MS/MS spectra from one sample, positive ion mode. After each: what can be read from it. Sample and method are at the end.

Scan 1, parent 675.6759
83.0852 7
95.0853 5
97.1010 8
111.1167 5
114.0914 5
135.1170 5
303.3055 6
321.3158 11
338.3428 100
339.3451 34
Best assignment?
The ion is C44H87N2O2+. It comes off at 18.9 min.

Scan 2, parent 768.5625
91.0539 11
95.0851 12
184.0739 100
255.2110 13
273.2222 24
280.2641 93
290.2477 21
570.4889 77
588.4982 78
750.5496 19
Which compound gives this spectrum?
Neutral losses: H2O to 750.5496, C6H12O6 to 588.4982. By mass alone: 95.0851 C7H11+, 91.0539 C7H7+. It comes off at 17.8 min.

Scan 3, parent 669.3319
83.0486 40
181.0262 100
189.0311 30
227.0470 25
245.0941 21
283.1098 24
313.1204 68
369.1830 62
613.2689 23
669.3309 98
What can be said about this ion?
C34H55O9P2+; most likely C34H54O9P2 as [M+H]+. No structure assigned. It comes off at 16.8 min.
Peak assignments: 669.3309 C34H55O9P2+ (precursor); 613.2689 C30H47O9P2+ loss of C4H8; 369.1830 C19H30O5P+; 283.1098 C14H20O4P+; 245.0941 C11H18O4P+; 227.0470 C10H12O4P+; 189.0311 C7H10O4P+; 181.0262 C5H10O5P+; 83.0486 C5H7O+
Candidates for C34H54O9P2 [M+H]+, with the chance of each: COP(=O)(OCC1(CO)COP(=O)(Oc2ccc(C(C)(C)C)cc2C(C)(C)C)OC1)Oc1ccc(C(C)(C)C)cc1C(C)(C)C (in silico), p=0.19; none of these, p=0.81

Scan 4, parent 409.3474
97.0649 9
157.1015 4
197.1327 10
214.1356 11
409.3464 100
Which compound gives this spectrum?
Best ion formula, uncertain: C29H45O+. This scan alone may not settle the call. It comes off at 21.1 min.
Peak assignments: 409.3464 C29H45O+ (precursor); 214.1356 C15H18O+•; 197.1327 C15H17+; 157.1015 C12H13+; 97.0649 C6H9O+
Candidates, with the chance of each: CCC(CCC(C)C1CCC2=C3C=CC4=CC(=O)CCC4(C)C3CCC21C)C(C)C as [M+H]+, p=0.08; CCC(CCC(C)C1CCC2C1(C)CCC1C23C=CC2(CC(O)CCC12C)OO3)C(C)C as [M+H-2H2O]+, p=0.05; CCC(CCC(C)C1CCC2C3=C(CCC21C)C1(C)CCC(=O)C=C1C=C3)C(C)C as [M+H]+, p=0.05; none of these, p=0.82

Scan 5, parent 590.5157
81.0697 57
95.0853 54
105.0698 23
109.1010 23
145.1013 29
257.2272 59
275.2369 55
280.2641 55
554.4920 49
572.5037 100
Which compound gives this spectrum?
A weak lead: Cer 37:4;O3, C37H67NO4, [M+H]+. It comes off at 21.1 min.
Peak assignments: 572.5037 C37H66NO3+ loss of H2O; 554.4920 C37H64NO2+ loss of 2 H2O; 280.2641 C18H34NO+; 275.2369 C19H31O+; 145.1013 C11H13+; 109.1010 C8H13+; 105.0698 C8H9+; 95.0853 C7H11+; 81.0697 C6H9+

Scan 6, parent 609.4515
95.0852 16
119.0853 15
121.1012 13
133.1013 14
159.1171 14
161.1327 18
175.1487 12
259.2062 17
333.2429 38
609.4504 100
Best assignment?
Best ion formula, uncertain: C39H61O5+. It comes off at 18.7 min.
Peak assignments: 609.4504 C39H61O5+ (precursor); 333.2429 C21H33O3+; 259.2062 C18H27O+; 175.1487 C13H19+; 161.1327 C12H17+; 159.1171 C12H15+; 133.1013 C10H13+; 121.1012 C9H13+; 119.0853 C9H11+; 95.0852 C7H11+

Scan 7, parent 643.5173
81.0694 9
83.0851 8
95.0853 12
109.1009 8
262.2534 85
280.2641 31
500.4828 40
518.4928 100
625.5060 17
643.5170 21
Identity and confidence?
Tentatively CCCCCCCCCC=CCCC=CC(O)C(COP(=O)(O)CCN)NC(=O)CCCCCCCCCCCCCCC or a related isomer (C36H71N2O5P, [M+H]+). It comes off at 19.2 min.
Peak assignments: 643.5170 C36H72N2O5P+ (precursor); 625.5060 C36H70N2O4P+ loss of H2O; 518.4928 C34H64NO2+; 500.4828 C34H62NO+; 280.2641 C18H34NO+; 262.2534 C18H32N+; 109.1009 C8H13+; 95.0853 C7H11+; 83.0851 C6H11+; 81.0694 C6H9+
Candidates for C36H71N2O5P [M+H]+, with the chance of each: CCCCCCCCCC=CCCC=CC(O)C(COP(=O)(O)CCN)NC(=O)CCCCCCCCCCCCCCC, p=0.58; none of these, p=0.42

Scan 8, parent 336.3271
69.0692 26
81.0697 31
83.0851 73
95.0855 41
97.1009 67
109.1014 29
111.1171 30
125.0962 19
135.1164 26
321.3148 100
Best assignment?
Best ion formula, uncertain: C22H42NO+. It comes off at 20.2 min.
Peak assignments: 135.1164 C10H15+; 125.0962 C8H13O+; 111.1171 C8H15+; 109.1014 C8H13+; 97.1009 C7H13+; 95.0855 C7H11+; 83.0851 C6H11+; 81.0697 C6H9+; 69.0692 C5H9+

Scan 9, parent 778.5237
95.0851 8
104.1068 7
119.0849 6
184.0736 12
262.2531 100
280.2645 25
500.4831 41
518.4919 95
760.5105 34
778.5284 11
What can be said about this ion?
Neutral losses: H2O to 760.5105. By mass alone: 119.0849 C9H11+, 104.1068 C5H14NO+, 95.0851 C7H11+. It comes off at 17.8 min.

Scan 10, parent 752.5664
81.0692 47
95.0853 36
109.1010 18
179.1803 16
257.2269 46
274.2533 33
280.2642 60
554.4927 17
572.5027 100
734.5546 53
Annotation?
A weak lead: HexCer 37:4;O3, C43H77NO9, [M+H]+. It comes off at 19.9 min.
Peak assignments: 734.5546 C43H76NO8+ loss of H2O; 572.5027 C37H66NO3+; 554.4927 C37H64NO2+; 280.2642 C18H34NO+; 274.2533 C19H32N+; 257.2269 C19H29+; 109.1010 C8H13+; 95.0853 C7H11+; 81.0692 C6H9+

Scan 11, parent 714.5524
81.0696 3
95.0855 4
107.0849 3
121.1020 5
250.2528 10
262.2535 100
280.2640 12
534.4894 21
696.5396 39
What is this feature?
A weak lead: HexCer 34:2;O3, C40H75NO9, [M+H]+. It comes off at 19.3 min.
Peak assignments: 696.5396 C40H74NO8+ loss of H2O; 534.4894 C34H64NO3+; 280.2640 C18H34NO+; 262.2535 C18H32N+; 250.2528 C17H32N+

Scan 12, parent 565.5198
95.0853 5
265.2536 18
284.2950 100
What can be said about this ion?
The ion is C36H69O4+. This scan alone may not settle the call. Some main peaks are unassigned, so the spectrum may be mixed. It comes off at 17.2 min.

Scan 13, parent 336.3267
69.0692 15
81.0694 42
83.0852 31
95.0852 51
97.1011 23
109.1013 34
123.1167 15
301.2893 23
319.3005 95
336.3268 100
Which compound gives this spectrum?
The ion is C22H42NO+. It comes off at 17.8 min.
Peak assignments: 336.3268 C22H42NO+ (precursor); 301.2893 C22H37+ loss of H2O + NH3; 123.1167 C9H15+; 109.1013 C8H13+; 97.1011 C7H13+; 95.0852 C7H11+; 83.0852 C6H11+; 81.0694 C6H9+; 69.0692 C5H9+

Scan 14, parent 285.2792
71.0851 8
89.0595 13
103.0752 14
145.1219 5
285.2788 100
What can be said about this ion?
C18H37O2+; most likely C18H36O2 as [M+H]+. No structure assigned. It comes off at 18.3 min.
Peak assignments: 285.2788 C18H37O2+ (precursor); 145.1219 C8H17O2+; 103.0752 C5H11O2+; 71.0851 C5H11+

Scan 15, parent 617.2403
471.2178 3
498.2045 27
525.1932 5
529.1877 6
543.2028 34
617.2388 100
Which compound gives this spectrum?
Best ion formula, uncertain: C36H33N4O6+. It comes off at 16.8 min.
Peak assignments: 617.2388 C36H33N4O6+ (precursor); 543.2028 C33H27N4O4+ loss of C3H6O2; 498.2045 C34H28NO3+
Candidates for C36H32N4O6 [M+H]+, with the chance of each: C=CC1=C(C)C2=NC1=CC1=NC(=CC3=NC4=C(C5=NC(=C2)C(C)=C5C=CC(=O)OC)C(O)(C(=O)OC)C(=O)C4=C3C)C(CC)=C1C (in silico), p=0.07; C=CC1=C(C)c2cc3[nH]c(cc4nc(c5c6[nH]c(cc1n2)c(CC)c6C(=O)C5(O)C(=O)OC)C(C=CC(=O)O)=C4C)c(C)c3C=C (in silico), p=0.03; none of these, p=0.90

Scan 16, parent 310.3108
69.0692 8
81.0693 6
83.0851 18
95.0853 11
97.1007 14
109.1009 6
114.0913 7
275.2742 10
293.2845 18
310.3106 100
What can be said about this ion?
A weak lead: FA 20:1 amide, C20H39NO, [M+H]+. It comes off at 17.4 min.
Peak assignments: 310.3106 C20H40NO+ (precursor); 293.2845 C20H37O+ loss of NH3; 114.0913 C6H12NO+; 109.1009 C8H13+; 97.1007 C7H13+; 95.0853 C7H11+; 83.0851 C6H11+; 81.0693 C6H9+; 69.0692 C5H9+

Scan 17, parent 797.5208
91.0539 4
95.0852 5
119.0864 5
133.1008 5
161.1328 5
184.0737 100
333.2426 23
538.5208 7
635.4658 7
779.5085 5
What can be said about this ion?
By mass alone: 161.1328 C12H17+, 133.1008 C10H13+. It comes off at 17.7 min.

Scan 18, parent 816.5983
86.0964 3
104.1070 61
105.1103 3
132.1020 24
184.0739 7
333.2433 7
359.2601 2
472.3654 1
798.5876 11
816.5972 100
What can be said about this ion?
Neutral losses: H2O to 798.5876. By mass alone: 132.1020 C6H14NO2+, 104.1070 C5H14NO+. It comes off at 19.1 min.

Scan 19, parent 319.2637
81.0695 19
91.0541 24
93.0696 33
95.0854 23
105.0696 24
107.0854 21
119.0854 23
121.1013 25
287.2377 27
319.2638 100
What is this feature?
A weak lead: FA 20:3;O methyl ester, C21H36O3, [M+H-H2O]+. It comes off at 18.1 min.
Peak assignments: 319.2638 C21H35O2+ (precursor); 287.2377 C20H31O+ loss of CH4O; 121.1013 C9H13+; 119.0854 C9H11+; 107.0854 C8H11+; 105.0696 C8H9+; 95.0854 C7H11+; 93.0696 C7H9+; 91.0541 C7H7+; 81.0695 C6H9+

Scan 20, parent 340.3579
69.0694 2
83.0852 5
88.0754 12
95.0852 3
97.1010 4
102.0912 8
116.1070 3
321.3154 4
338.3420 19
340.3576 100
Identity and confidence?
The ion is C22H46NO+. It comes off at 20.1 min.
Peak assignments: 340.3576 C22H46NO+ (precursor); 116.1070 C6H14NO+; 102.0912 C5H12NO+; 97.1010 C7H13+; 95.0852 C7H11+; 88.0754 C4H10NO+; 83.0852 C6H11+; 69.0694 C5H9+

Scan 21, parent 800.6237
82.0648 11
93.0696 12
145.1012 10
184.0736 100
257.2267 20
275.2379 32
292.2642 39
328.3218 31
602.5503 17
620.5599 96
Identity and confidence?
Neutral losses: C6H12O6 to 620.5599. By mass alone: 145.1012 C11H13+, 93.0696 C7H9+, 82.0648 C5H8N+. It comes off at 19.8 min.

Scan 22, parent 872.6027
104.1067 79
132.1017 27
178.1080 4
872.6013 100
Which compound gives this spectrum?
Best ion formula, uncertain: C54H82NO8+. It comes off at 20.6 min.
Peak assignments: 872.6013 C54H82NO8+ (precursor); 178.1080 C7H16NO4+; 132.1017 C6H14NO2+; 104.1067 C5H14NO+

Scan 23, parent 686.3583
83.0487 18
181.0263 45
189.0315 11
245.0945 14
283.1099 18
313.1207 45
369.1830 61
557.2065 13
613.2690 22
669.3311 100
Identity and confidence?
C34H58NO9P2+; most likely C34H54O9P2 as [M+NH4]+. No structure assigned. It comes off at 16.8 min.
Peak assignments: 669.3311 C34H55O9P2+ loss of NH3; 613.2690 C30H47O9P2+ loss of C4H11N; 557.2065 C26H39O9P2+; 283.1099 C14H20O4P+; 189.0315 C7H10O4P+; 181.0263 C5H10O5P+; 83.0487 C5H7O+

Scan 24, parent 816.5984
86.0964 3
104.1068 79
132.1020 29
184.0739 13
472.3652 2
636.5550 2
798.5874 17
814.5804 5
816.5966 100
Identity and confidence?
Neutral losses: H2O to 798.5874. By mass alone: 132.1020 C6H14NO2+, 104.1068 C5H14NO+. It comes off at 19.9 min.

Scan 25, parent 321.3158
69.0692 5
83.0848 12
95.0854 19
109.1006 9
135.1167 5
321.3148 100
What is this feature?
Best ion formula, uncertain: C22H41O+. It comes off at 18.9 min.
Peak assignments: 321.3148 C22H41O+ (precursor); 135.1167 C10H15+; 109.1006 C8H13+; 95.0854 C7H11+; 83.0848 C6H11+; 69.0692 C5H9+

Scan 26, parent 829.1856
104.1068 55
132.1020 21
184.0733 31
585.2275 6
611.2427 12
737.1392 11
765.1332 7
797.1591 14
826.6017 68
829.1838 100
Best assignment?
Neutral losses: CH4O to 797.1591. By mass alone: 132.1020 C6H14NO2+, 104.1068 C5H14NO+. It comes off at 19.4 min.

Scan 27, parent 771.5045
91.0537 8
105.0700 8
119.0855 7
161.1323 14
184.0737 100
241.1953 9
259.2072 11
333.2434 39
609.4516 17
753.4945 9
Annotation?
Neutral losses: C6H10O5 to 609.4516. By mass alone: 161.1323 C12H17+, 119.0855 C9H11+, 105.0700 C8H9+, 91.0537 C7H7+. It comes off at 17.2 min.

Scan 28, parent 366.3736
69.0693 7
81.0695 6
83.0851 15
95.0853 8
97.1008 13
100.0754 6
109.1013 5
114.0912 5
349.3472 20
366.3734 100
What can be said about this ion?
C24H48NO+; most likely C24H47NO as [M+H]+. No structure assigned. It comes off at 20.2 min.
Peak assignments: 366.3734 C24H48NO+ (precursor); 349.3472 C24H45O+ loss of NH3; 114.0912 C6H12NO+; 109.1013 C8H13+; 100.0754 C5H10NO+; 97.1008 C7H13+; 95.0853 C7H11+; 83.0851 C6H11+; 81.0695 C6H9+; 69.0693 C5H9+

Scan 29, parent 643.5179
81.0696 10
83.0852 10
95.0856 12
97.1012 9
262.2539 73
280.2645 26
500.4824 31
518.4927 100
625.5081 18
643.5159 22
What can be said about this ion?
Tentatively CCCCCCCCCC=CCCC=CC(O)C(COP(=O)(O)CCN)NC(=O)CCCCCCCCCCCCCCC or a related isomer (C36H71N2O5P, [M+H]+). It comes off at 20.2 min.
Peak assignments: 643.5159 C36H72N2O5P+ (precursor); 625.5081 C36H70N2O4P+ loss of H2O; 518.4927 C34H64NO2+; 500.4824 C34H62NO+; 97.1012 C7H13+; 95.0856 C7H11+; 83.0852 C6H11+; 81.0696 C6H9+
Candidates for C36H71N2O5P [M+H]+, with the chance of each: CCCCCCCCCC=CCCC=CC(O)C(COP(=O)(O)CCN)NC(=O)CCCCCCCCCCCCCCC, p=0.58; none of these, p=0.42

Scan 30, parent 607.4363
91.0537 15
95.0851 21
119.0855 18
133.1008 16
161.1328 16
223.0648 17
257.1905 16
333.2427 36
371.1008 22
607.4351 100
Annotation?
Best ion formula, uncertain: C39H59O5+. It comes off at 18.4 min.
Peak assignments: 607.4351 C39H59O5+ (precursor); 333.2427 C21H33O3+; 257.1905 C18H25O+; 161.1328 C12H17+; 133.1008 C10H13+; 119.0855 C9H11+; 95.0851 C7H11+; 91.0537 C7H7+

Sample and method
Source: Montastraea cavernosa
Acquired on: impact II
Preparation in this study: Syringe samples from corals extracted with solvent; LC-MS/MS on a Bruker impact II QTOF.
Sample metadata: material: coral syringe sample; health: apparently healthy
Dataset: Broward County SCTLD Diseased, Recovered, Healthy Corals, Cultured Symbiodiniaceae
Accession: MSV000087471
